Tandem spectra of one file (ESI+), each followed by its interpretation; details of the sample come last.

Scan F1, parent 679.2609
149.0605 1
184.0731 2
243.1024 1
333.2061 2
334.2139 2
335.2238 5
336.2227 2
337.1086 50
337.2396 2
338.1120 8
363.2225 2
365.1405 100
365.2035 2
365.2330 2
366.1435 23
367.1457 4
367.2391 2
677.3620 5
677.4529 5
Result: Best ion formula, uncertain: C38H40NaO10+. This ion alone may not settle the call. Observed at 386 s.

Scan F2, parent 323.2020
109.0059 11 C2H6O3P+
110.9880 3
121.1032 4 C9H13+
137.0016 100 C3H6O4P+
155.0123 12
156.9917 6
167.0853 3
195.0843 3
223.0781 5
251.0713 3
321.2389 3
Result: Tentatively butyl 3-dibutoxyphosphorylpropanoate, CCCCOC(=O)CCP(=O)(OCCCC)OCCCC (C15H31O5P, [M+H]+). Likely class: Organic phosphonic acids and derivatives. Observed at 390 s.
Possible structures for C15H31O5P [M+H]+ (probability): butyl 3-dibutoxyphosphorylpropanoate, CCCCOC(=O)CCP(=O)(OCCCC)OCCCC (69%); not listed (31%)

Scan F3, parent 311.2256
79.0562 6 C6H7+
81.0697 7 C6H9+
83.0515 7
93.0723 13
95.0493 5 C6H7O+
95.0890 6
97.0673 9
105.0351 60 C7H5O+
105.0719 7 C8H9+
107.0858 8 C8H11+
109.1024 7 C8H13+
111.0446 23 C6H7O2+
121.0655 8 C8H9O+
121.1004 7 C9H13+
125.0613 63 C7H9O2+
126.0672 5
135.0823 9 C9H11O+
137.0610 7 C8H9O2+
139.0767 13 C8H11O2+
149.0616 100 C9H9O2+
149.0975 10 C10H13O+
151.0763 6 C9H11O2+
153.0575 12
175.1495 8 C13H19+
179.1075 11 C11H15O2+
181.0881 13 C10H13O3+
247.2079 10 C17H27O+ (loss of CH2O2 + H2O)
251.2052 8
Result: Best ion formula, uncertain: C18H31O4+. This scan alone may not settle the call. Observed at 394 s.

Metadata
Organism: Homo sapiens
Mass spectrometer: maXis
Preparation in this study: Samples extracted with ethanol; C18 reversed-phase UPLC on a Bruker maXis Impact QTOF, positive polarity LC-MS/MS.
Clinical group: healthy late preterm infant
Method: C18 RP-UPLC maXis Impact positive mode
Material: feces
